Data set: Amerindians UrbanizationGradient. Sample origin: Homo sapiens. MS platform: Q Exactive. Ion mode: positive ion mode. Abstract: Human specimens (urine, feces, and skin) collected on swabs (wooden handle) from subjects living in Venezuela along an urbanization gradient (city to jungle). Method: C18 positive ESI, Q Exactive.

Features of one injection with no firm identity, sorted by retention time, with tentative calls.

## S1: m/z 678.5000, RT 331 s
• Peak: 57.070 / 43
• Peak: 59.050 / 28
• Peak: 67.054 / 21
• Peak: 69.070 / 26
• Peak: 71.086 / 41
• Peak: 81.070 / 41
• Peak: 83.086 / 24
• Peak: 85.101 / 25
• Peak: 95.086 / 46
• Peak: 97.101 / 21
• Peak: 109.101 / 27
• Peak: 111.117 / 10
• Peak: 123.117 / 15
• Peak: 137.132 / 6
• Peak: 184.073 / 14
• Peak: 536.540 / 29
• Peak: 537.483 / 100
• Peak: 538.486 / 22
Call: Formula candidates: C36H74NO6P2+ (100% of fragment height). Losses from the precursor: C2H8NO4P to 537.483. Low-mass fragments fit 137.132 C10H17+, 123.117 C9H15+, 111.117 C8H15+, 109.101 C8H13+, 97.101 C7H13+, 95.086 C7H11+, 85.101 C6H13+, 83.086 C6H11+, 81.070 C6H9+, 71.086 C5H11+, 69.070 C5H9+, 67.054 C5H7+, 59.050 C3H7O+, 57.070 C4H9+.

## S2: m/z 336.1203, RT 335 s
• Peak: 57.034 / 2 (C3H5O+)
• Peak: 57.070 / 4 (C4H9+)
• Peak: 71.086 / 5 (C5H11+)
• Peak: 73.029 / 10 (C3H5O2+)
• Peak: 81.070 / 2 (C6H9+)
• Peak: 85.101 / 5 (C6H13+)
• Peak: 89.060 / 7
• Peak: 95.085 / 2 (C7H11+)
• Peak: 109.101 / 2 (C8H13+)
• Peak: 121.101 / 2 (C9H13+)
• Peak: 133.086 / 2
• Peak: 135.117 / 2 (C10H15+)
• Peak: 149.132 / 2
• Peak: 151.096 / 5
• Peak: 285.256 / 3
• Peak: 291.253 / 2
• Peak: 308.089 / 3 (C16H15NNaO4+ (C2H4 lost))
• Peak: 336.120 / 100 (C18H19NNaO4+ precursor)
Call: Ion C18H19NNaO4+, likely [M+Na]+ of C18H19NO4; structure open. (p = 0.76).
Possible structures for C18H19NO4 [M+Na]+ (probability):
Coumarin 314, CCOC(=O)c1cc2cc3c4c(c2oc1=O)CCCN4CCC3: 0.18
not listed: 0.82

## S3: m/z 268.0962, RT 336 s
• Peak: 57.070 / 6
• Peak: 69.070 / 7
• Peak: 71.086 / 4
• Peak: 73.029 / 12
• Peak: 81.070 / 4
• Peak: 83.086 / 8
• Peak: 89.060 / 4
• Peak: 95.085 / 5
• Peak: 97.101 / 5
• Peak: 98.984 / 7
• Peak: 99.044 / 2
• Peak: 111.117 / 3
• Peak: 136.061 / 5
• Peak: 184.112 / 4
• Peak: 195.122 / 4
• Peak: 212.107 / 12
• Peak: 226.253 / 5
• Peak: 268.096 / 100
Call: Ion formula probably C16H14NO3+. A better scan would help confirm this.

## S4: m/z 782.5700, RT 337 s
• Peak: 57.034 / 11 (C3H5O+)
• Peak: 57.070 / 9 (C4H9+)
• Peak: 59.050 / 62 (C3H7O+)
• Peak: 67.055 / 7 (C5H7+)
• Peak: 69.070 / 9 (C5H9+)
• Peak: 71.086 / 9 (C5H11+)
• Peak: 81.070 / 13 (C6H9+)
• Peak: 83.086 / 7 (C6H11+)
• Peak: 86.097 / 48 (C5H12N+)
• Peak: 87.044 / 17 (C4H7O2+)
• Peak: 95.086 / 8 (C7H11+)
• Peak: 97.101 / 7 (C7H13+)
• Peak: 115.075 / 7 (C6H11O2+)
• Peak: 117.091 / 15 (C6H13O2+)
• Peak: 146.982 / 100 (C2H5NaO4P+)
• Peak: 184.073 / 90
• Peak: 577.516 / 7 (C35H70NaO4+)
• Peak: 599.499 / 17
Call: Ion formula probably C42H82NNaO8P+. Likely class: Glycerophospholipids. (p = 0.58)

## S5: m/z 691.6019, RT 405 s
• Peak: 50.919 / 3
• Peak: 53.936 / 3
• Peak: 57.034 / 23 (C3H5O+)
• Peak: 59.050 / 100 (C3H7O+)
• Peak: 60.053 / 3
• Peak: 81.070 / 5 (C6H9+)
• Peak: 87.044 / 23 (C4H7O2+)
• Peak: 89.060 / 7
• Peak: 101.949 / 4
• Peak: 115.075 / 5 (C6H11O2+)
• Peak: 117.091 / 16 (C6H13O2+)
• Peak: 128.883 / 4
• Peak: 175.133 / 17 (C9H19O3+)
• Peak: 321.240 / 86 (C18H34NaO3+)
• Peak: 352.196 / 4
• Peak: 357.733 / 4
• Peak: 630.095 / 6
• Peak: 691.600 / 82 (C45H80NaO3+ precursor)
Call: Ion formula probably C45H80NaO3+. (p = 0.66).
Possible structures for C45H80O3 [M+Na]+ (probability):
CCCCCCC(O)CC=CCCCCCCCC(=O)OC1CCC2(C)C(CCC3C2CCC2(C)C(C(C)CCCC(C)C)CCC32)C1 (in silico): 0.13
not listed: 0.87

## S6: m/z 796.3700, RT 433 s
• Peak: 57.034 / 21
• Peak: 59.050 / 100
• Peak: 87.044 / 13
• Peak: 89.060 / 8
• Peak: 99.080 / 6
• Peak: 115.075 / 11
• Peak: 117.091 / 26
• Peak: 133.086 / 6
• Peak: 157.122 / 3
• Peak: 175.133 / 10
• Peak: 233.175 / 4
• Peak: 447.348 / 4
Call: Low-mass fragments fit 133.086 C6H13O3+, 89.060 C4H9O2+, 87.044 C4H7O2+, 59.050 C3H7O+, 57.034 C3H5O+.

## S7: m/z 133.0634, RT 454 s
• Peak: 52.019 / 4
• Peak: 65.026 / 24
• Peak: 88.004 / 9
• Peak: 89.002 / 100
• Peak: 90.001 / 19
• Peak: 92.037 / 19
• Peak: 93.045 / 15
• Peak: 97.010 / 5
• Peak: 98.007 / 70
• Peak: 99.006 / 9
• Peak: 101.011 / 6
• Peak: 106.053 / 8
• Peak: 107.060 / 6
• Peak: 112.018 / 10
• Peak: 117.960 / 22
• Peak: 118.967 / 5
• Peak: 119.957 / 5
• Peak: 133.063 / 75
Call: Low-mass fragments fit 93.045 C5H5N2+.

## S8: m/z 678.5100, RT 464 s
• Peak: 57.070 / 27 (C4H9+)
• Peak: 59.050 / 4 (C3H7O+)
• Peak: 67.055 / 15 (C5H7+)
• Peak: 69.070 / 19 (C5H9+)
• Peak: 71.086 / 26 (C5H11+)
• Peak: 81.070 / 29 (C6H9+)
• Peak: 83.086 / 18 (C6H11+)
• Peak: 85.101 / 16 (C6H13+)
• Peak: 95.086 / 40 (C7H11+)
• Peak: 97.101 / 5 (C7H13+)
• Peak: 109.101 / 25 (C8H13+)
• Peak: 111.117 / 4 (C8H15+)
• Peak: 123.117 / 7 (C9H15+)
• Peak: 268.262 / 7 (C17H34NO+)
• Peak: 299.259 / 5 (C18H35O3+)
• Peak: 536.540 / 26 (C35H70NO2+ (CH3O6P lost))
• Peak: 537.483 / 100
• Peak: 538.495 / 15
Call: Ion formula C36H73NO8P+; adduct and structure open. Likely class: Glycerophospholipids. (p = 1.00)

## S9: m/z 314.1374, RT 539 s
• Peak: 55.055 / 5 (C4H7+)
• Peak: 57.070 / 34 (C4H9+)
• Peak: 69.070 / 8 (C5H9+)
• Peak: 71.086 / 21 (C5H11+)
• Peak: 81.070 / 9 (C6H9+)
• Peak: 85.101 / 7 (C6H13+)
• Peak: 89.060 / 7
• Peak: 95.085 / 6 (C7H11+)
• Peak: 103.076 / 7 (C5H11O2+)
• Peak: 135.116 / 7 (C10H15+ (C8H5NO4 lost))
• Peak: 149.132 / 6
• Peak: 187.111 / 7 (C13H15O+ (C5H5NO3 lost))
• Peak: 268.097 / 100 (C16H14NO3+ (C2H6O lost))
• Peak: 285.279 / 10
• Peak: 286.107 / 66 (C16H16NO4+ (C2H4 lost))
Call: Tentatively Coumarin 314, CCOC(=O)c1cc2cc3c4c(c2oc1=O)CCCN4CCC3 or a related isomer (C18H19NO4, [M+H]+). (p = 0.68).
Possible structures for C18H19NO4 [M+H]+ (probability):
Coumarin 314, CCOC(=O)c1cc2cc3c4c(c2oc1=O)CCCN4CCC3: 0.38
not listed: 0.62

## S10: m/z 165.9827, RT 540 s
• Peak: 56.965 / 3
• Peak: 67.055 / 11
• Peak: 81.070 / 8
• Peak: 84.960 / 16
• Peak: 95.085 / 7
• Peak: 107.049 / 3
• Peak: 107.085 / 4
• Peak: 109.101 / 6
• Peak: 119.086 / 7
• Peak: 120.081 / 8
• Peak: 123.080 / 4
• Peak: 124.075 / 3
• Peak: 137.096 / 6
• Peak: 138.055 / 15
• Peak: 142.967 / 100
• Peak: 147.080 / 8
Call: Likely inorganic or metal-containing ion. A better scan would help confirm this. (p = 0.78)
